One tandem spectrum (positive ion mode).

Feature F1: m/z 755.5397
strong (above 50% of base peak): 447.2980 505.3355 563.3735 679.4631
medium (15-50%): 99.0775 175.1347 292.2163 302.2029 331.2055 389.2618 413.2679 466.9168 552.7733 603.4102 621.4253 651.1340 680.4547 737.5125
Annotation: No confident formula. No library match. RT 9.0 min.

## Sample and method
Species: Mus musculus
Acquired on: impact
Study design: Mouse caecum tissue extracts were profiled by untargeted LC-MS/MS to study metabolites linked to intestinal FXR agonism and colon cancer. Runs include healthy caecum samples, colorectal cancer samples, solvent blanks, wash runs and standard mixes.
Health: healthy
Extract: methanol-water (1:1)
Material: caecum tissue
Method: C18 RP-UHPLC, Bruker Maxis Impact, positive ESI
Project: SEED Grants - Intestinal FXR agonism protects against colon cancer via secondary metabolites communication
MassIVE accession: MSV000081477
